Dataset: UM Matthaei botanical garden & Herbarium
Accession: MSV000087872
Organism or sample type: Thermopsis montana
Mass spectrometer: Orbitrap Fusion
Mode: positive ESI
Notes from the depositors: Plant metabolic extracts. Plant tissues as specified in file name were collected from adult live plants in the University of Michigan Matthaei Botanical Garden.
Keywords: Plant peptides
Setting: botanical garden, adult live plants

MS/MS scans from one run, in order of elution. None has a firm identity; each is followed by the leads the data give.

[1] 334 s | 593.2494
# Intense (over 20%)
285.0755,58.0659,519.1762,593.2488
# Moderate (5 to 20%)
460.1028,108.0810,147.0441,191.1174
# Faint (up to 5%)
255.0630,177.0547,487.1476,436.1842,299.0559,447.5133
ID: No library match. No formula scored well. Low-mass fragments fit 108.0810 C7H10N+, 58.0659 C3H8N+.

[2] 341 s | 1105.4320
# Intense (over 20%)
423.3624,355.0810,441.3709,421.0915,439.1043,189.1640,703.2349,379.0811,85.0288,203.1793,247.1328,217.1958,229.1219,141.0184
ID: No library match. No formula scored well. Low-mass fragments fit 85.0288 C4H5O2+.

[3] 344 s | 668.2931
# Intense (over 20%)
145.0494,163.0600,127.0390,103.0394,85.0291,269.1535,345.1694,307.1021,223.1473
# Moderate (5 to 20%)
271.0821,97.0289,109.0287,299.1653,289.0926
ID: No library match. Tentative formulas, best first: C32H46NO14+, score 0.36. Low-mass fragments fit 109.0287 C6H5O2+, 103.0394 C4H7O3+, 97.0289 C5H5O2+, 85.0291 C4H5O2+.

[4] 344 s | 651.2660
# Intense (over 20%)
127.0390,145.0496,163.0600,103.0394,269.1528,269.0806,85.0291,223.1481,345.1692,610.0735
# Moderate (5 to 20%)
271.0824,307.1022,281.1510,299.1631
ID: Tentative composition C32H43O14+.
Peak assignments: 85.0291 = C4H5O2+ | 103.0394 = C4H7O3+ | 127.0390 = C6H7O3+ | 145.0496 = C6H9O4+ | 163.0600 = C6H11O5+ | 223.1481 = C17H19+ | 269.0806 = C16H13O4+ | 269.1528 = C18H21O2+ | 299.1631 = C19H23O3+ | 307.1022 = C12H19O9+ | 345.1692 = C20H25O5+

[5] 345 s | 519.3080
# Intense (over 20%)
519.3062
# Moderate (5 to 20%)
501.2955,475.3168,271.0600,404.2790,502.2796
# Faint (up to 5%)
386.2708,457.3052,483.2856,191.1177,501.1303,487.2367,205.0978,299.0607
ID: Tentative composition C31H44NaO5+. Another ion of the same compound would help confirm this.
Peak assignments: 271.0600 = C15H11O5+ | 475.3168 = C30H44NaO3+ (CO2 lost) | 501.2955 = C31H42NaO4+ (H2O lost) | 519.3062 = C31H44NaO5+ (precursor)

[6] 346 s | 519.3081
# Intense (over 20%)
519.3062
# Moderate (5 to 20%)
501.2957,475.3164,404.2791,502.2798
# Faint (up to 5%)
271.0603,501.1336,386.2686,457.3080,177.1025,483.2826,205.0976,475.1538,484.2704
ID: Tentative composition C31H44NaO5+. Another ion of the same compound would help confirm this.
Peak assignments: 271.0603 = C15H11O5+ | 457.3080 = C30H42NaO2+ (CH2O3 lost) | 475.3164 = C30H44NaO3+ (CO2 lost) | 501.2957 = C31H42NaO4+ (H2O lost) | 519.3062 = C31H44NaO5+ (precursor)

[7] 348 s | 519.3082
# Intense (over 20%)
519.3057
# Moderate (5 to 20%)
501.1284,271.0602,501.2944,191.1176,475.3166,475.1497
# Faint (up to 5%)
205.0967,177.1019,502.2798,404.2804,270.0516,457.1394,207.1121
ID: Tentative composition C31H44NaO5+. Another ion of the same compound would help confirm this.

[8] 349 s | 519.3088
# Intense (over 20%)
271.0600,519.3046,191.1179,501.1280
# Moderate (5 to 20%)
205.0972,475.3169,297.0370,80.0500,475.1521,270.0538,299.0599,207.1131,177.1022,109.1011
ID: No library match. No formula scored well. Low-mass fragments fit 109.1011 C8H13+, 80.0500 C5H6N+.

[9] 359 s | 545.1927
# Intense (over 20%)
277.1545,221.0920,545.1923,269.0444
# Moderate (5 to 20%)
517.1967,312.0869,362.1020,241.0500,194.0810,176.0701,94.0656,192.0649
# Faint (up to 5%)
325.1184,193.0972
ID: Tentative composition C30H29N2O8+.
Peak assignments: 94.0656 = C6H8N+ | 176.0701 = C10H10NO2+ | 192.0649 = C10H10NO3+ | 193.0972 = C10H13N2O2+ | 194.0810 = C10H12NO3+ | 221.0920 = C11H13N2O3+ | 241.0500 = C14H9O4+ | 269.0444 = C15H9O5+ | 277.1545 = C15H21N2O3+ | 312.0869 = C17H14NO5+ | 325.1184 = C18H17N2O4+ | 362.1020 = C21H16NO5+ | 517.1967 = C29H29N2O7+ (CO lost) | 545.1923 = C30H29N2O8+ (precursor)

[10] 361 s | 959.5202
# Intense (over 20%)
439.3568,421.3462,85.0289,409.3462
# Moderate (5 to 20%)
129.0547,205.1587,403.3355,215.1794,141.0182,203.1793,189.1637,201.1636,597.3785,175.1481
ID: [M+H]+ of C48H78O19; a weak lead is soyasaponin A3, CC1OC(OC2C(OC3C(OC4CCC5(C)C(CCC6(C)C5CC=C5C7CC(C)(C)C(O)C(O)C7(C)CCC56C)C4(C)CO)OC(C(=O)O)C(O)C3O)OC(CO)C(O)C2O)C(O)C(O)C1O or something close to it.
Peak assignments: 85.0289 = C4H5O2+ | 129.0547 = C6H9O3+ | 141.0182 = C6H5O4+ | 175.1481 = C13H19+ | 189.1637 = C14H21+ | 201.1636 = C15H21+ | 203.1793 = C15H23+ | 205.1587 = C14H21O+ | 215.1794 = C16H23+ | 403.3355 = C30H43+ | 409.3462 = C29H45O+ | 421.3462 = C30H45O+ | 439.3568 = C30H47O2+ | 597.3785 = C36H53O7+
Chance of each structure for C48H78O19 [M+H]+: 0.20 CC1OC(OC2C(OC3C(OC4CCC5(C)C(CCC6(C)C5CC=C5C7CC(C)(CO)CC(O)C7(C)CCC56C)C4(C)CO)OC(C(=O)O)C(O)C3O)OC(CO)C(O)C2O)C(O)C(O)C1O | 0.10 soyasaponin A3, CC1OC(OC2C(OC3C(OC4CCC5(C)C(CCC6(C)C5CC=C5C7CC(C)(C)C(O)C(O)C7(C)CCC56C)C4(C)CO)OC(C(=O)O)C(O)C3O)OC(CO)C(O)C2O)C(O)C(O)C1O | 0.70 none of these

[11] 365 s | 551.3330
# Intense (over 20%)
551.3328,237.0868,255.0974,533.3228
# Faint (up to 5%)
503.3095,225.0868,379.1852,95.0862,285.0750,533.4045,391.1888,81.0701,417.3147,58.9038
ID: Tentative composition C29H47N2O8+.
Peak assignments: 237.0868 = C11H13N2O4+ | 255.0974 = C11H15N2O5+ | 533.3228 = C29H45N2O7+ (H2O lost) | 551.3328 = C29H47N2O8+ (precursor)

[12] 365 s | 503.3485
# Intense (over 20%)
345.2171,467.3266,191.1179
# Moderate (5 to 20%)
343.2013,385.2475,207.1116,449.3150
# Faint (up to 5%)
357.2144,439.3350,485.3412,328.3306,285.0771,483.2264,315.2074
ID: Ion C29H47N2O5+, likely [M+H]+ of C29H46N2O5; structure open.
Peak assignments: 191.1179 = C11H15N2O+ | 343.2013 = C20H27N2O3+ | 345.2171 = C20H29N2O3+ | 385.2475 = C23H33N2O3+ | 449.3150 = C29H41N2O2+ (3 H2O lost) | 467.3266 = C29H43N2O3+ (2 H2O lost)

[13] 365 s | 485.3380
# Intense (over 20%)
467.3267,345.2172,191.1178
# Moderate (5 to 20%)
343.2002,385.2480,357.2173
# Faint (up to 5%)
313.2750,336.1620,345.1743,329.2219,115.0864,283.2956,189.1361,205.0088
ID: Ion C29H45N2O4+, likely [M+H]+ of C29H44N2O4; structure open.
Peak assignments: 191.1178 = C11H15N2O+ | 343.2002 = C20H27N2O3+ | 345.2172 = C20H29N2O3+ | 357.2173 = C21H29N2O3+ | 385.2480 = C23H33N2O3+ | 467.3267 = C29H43N2O3+ (H2O lost)

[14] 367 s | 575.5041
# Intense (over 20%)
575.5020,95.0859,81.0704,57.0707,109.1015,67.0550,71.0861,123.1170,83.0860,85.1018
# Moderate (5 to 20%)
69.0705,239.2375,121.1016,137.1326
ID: Ion C37H67O4+, likely [M+H-H2O]+ of C37H68O5; structure open.
Peak assignments: 57.0707 = C4H9+ | 67.0550 = C5H7+ | 69.0705 = C5H9+ | 71.0861 = C5H11+ | 81.0704 = C6H9+ | 83.0860 = C6H11+ | 85.1018 = C6H13+ | 95.0859 = C7H11+ | 109.1015 = C8H13+ | 121.1016 = C9H13+ | 123.1170 = C9H15+ | 137.1326 = C10H17+ | 239.2375 = C16H31O+ | 575.5020 = C37H67O4+ (precursor)

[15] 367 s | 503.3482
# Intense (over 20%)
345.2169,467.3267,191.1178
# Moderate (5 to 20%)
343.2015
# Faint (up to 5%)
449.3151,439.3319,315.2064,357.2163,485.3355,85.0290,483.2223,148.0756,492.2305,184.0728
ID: Ion C29H47N2O5+, likely [M+H]+ of C29H46N2O5; structure open.
Peak assignments: 191.1178 = C11H15N2O+ | 343.2015 = C20H27N2O3+ | 345.2169 = C20H29N2O3+ | 449.3151 = C29H41N2O2+ (3 H2O lost) | 467.3267 = C29H43N2O3+ (2 H2O lost)

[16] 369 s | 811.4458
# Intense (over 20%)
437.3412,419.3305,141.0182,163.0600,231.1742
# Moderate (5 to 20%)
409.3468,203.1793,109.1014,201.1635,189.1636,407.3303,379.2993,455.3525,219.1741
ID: Ion C42H67O15+, likely [M+H]+ of C42H66O15; structure open.
Peak assignments: 109.1014 = C8H13+ | 141.0182 = C6H5O4+ | 163.0600 = C6H11O5+ | 189.1636 = C14H21+ | 201.1635 = C15H21+ | 203.1793 = C15H23+ | 219.1741 = C15H23O+ | 231.1742 = C16H23O+ | 379.2993 = C27H39O+ | 407.3303 = C29H43O+ | 409.3468 = C29H45O+ | 419.3305 = C30H43O+ | 437.3412 = C30H45O2+ | 455.3525 = C30H47O3+
Chance of each structure for C42H66O15 [M+H]+: 0.12 Azukisaponin III, CC1(C(=O)O)CCC2(C)CCC3(C)C(=CCC4C5(C)CCC(OC6OC(C(=O)O)C(O)C(O)C6OC6OC(CO)C(O)C(O)C6O)C(C)(CO)C5CCC43C)C2C1 | 0.88 none of these

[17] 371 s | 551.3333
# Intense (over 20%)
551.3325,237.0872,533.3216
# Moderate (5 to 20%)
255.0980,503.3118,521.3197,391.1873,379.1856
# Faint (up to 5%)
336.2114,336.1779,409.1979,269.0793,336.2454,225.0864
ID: Tentative composition C29H47N2O8+.
Peak assignments: 225.0864 = C10H13N2O4+ | 237.0872 = C11H13N2O4+ | 255.0980 = C11H15N2O5+ | 336.2454 = C24H32O+• | 379.1856 = C19H27N2O6+ | 391.1873 = C20H27N2O6+ | 409.1979 = C20H29N2O7+ | 503.3118 = C28H43N2O6+ (CH4O2 lost) | 533.3216 = C29H45N2O7+ (H2O lost) | 551.3325 = C29H47N2O8+ (precursor)

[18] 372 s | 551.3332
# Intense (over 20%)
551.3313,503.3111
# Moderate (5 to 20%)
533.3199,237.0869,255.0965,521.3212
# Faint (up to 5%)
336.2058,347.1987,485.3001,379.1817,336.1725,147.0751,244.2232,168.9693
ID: Tentative composition C29H47N2O8+.
Peak assignments: 237.0869 = C11H13N2O4+ | 255.0965 = C11H15N2O5+ | 336.2058 = C18H28N2O4+• | 347.1987 = C19H27N2O4+ | 485.3001 = C28H41N2O5+ (CH6O3 lost) | 503.3111 = C28H43N2O6+ (CH4O2 lost) | 521.3212 = C28H45N2O7+ (CH2O lost) | 533.3199 = C29H45N2O7+ (H2O lost) | 551.3313 = C29H47N2O8+ (precursor)

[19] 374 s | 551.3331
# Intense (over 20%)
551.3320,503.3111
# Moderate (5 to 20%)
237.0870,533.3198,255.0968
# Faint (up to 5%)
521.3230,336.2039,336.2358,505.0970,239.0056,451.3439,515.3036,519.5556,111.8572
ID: Tentative composition C29H47N2O8+.
Peak assignments: 237.0870 = C11H13N2O4+ | 239.0056 = C9H5NO7+• | 255.0968 = C11H15N2O5+ | 336.2039 = C18H28N2O4+• | 451.3439 = C27H47O5+ (C2N2O3 lost) | 503.3111 = C28H43N2O6+ (CH4O2 lost) | 521.3230 = C28H45N2O7+ (CH2O lost) | 551.3320 = C29H47N2O8+ (precursor)

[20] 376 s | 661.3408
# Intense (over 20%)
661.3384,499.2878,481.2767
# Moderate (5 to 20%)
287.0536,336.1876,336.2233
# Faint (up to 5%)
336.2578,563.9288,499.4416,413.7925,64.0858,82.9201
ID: Tentative composition C30H54NaO14+.
Peak assignments: 481.2767 = C24H42NaO8+ | 499.2878 = C24H44NaO9+ | 661.3384 = C30H54NaO14+ (precursor)

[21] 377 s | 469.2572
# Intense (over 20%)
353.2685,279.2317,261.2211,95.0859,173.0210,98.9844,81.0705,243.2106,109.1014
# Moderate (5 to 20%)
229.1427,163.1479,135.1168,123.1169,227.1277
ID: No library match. Tentative formulas, best first: C26H38NaO6+, score 0.11. Low-mass fragments fit 163.1479 C12H19+, 135.1168 C10H15+, 123.1169 C9H15+, 109.1014 C8H13+, 95.0859 C7H11+, 81.0705 C6H9+.

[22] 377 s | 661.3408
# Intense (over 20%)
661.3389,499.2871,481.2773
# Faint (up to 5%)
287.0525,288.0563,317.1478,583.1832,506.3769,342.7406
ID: Tentative composition C30H54NaO14+.
Peak assignments: 481.2773 = C24H42NaO8+ | 499.2871 = C24H44NaO9+ | 661.3389 = C30H54NaO14+ (precursor)

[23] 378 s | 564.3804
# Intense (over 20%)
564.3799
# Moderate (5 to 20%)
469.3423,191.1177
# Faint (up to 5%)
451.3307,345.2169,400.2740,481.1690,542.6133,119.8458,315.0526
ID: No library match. Tentative formulas, best first: C34H50N3O4+, score 0.13.

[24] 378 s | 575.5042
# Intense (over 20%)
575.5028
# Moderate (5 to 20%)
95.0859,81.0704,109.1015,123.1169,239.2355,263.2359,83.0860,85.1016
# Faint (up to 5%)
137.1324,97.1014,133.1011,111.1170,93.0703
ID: Ion C37H67O4+, likely [M+H-H2O]+ of C37H68O5; structure open. Likely class: Glycerolipids. A better scan would help confirm this.
Peak assignments: 81.0704 = C6H9+ | 83.0860 = C6H11+ | 85.1016 = C6H13+ | 93.0703 = C7H9+ | 95.0859 = C7H11+ | 97.1014 = C7H13+ | 109.1015 = C8H13+ | 111.1170 = C8H15+ | 123.1169 = C9H15+ | 133.1011 = C10H13+ | 137.1324 = C10H17+ | 263.2359 = C18H31O+ | 575.5028 = C37H67O4+ (precursor)

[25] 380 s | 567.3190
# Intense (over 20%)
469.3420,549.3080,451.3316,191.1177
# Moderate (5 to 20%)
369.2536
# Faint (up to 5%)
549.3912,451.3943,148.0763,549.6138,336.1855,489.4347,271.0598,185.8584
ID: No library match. No formula scored well. Mass differences fit H2O to 549.3080, H3PO4 to 469.3420.

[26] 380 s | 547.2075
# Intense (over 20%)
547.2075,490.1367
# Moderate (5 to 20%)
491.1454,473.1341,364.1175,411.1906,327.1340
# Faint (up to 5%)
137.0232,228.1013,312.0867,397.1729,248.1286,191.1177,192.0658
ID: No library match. Tentative formulas, best first: C30H31N2O8+, score 0.10. Mass differences fit C4H8 to 491.1454.

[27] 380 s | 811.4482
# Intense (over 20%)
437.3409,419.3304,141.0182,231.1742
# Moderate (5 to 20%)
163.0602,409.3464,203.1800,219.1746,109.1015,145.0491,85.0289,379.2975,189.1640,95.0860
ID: Ion C42H67O15+, likely [M+H]+ of C42H66O15; structure open.
Peak assignments: 85.0289 = C4H5O2+ | 95.0860 = C7H11+ | 109.1015 = C8H13+ | 141.0182 = C6H5O4+ | 145.0491 = C6H9O4+ | 163.0602 = C6H11O5+ | 189.1640 = C14H21+ | 203.1800 = C15H23+ | 219.1746 = C15H23O+ | 231.1742 = C16H23O+ | 409.3464 = C29H45O+ | 419.3304 = C30H43O+ | 437.3409 = C30H45O2+

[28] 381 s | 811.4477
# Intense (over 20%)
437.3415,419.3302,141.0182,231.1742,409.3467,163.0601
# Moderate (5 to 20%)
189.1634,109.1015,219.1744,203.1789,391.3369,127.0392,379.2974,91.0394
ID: Ion C42H67O15+, likely [M+H]+ of C42H66O15; structure open.
Peak assignments: 91.0394 = C3H7O3+ | 109.1015 = C8H13+ | 127.0392 = C6H7O3+ | 141.0182 = C6H5O4+ | 163.0601 = C6H11O5+ | 189.1634 = C14H21+ | 203.1789 = C15H23+ | 219.1744 = C15H23O+ | 231.1742 = C16H23O+ | 391.3369 = C29H43+ | 409.3467 = C29H45O+ | 419.3302 = C30H43O+ | 437.3415 = C30H45O2+
Chance of each structure for C42H66O15 [M+H]+: 0.12 Azukisaponin III, CC1(C(=O)O)CCC2(C)CCC3(C)C(=CCC4C5(C)CCC(OC6OC(C(=O)O)C(O)C(O)C6OC6OC(CO)C(O)C(O)C6O)C(C)(CO)C5CCC43C)C2C1 | 0.88 none of these

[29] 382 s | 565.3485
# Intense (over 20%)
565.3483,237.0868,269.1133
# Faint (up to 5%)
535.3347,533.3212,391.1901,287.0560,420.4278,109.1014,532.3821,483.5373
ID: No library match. Tentative formulas, best first: C30H49N2O8+, score 0.52. If C30H49N2O8+: fragments: 269.1133 C12H17N2O5+, 237.0868 C11H13N2O4+.
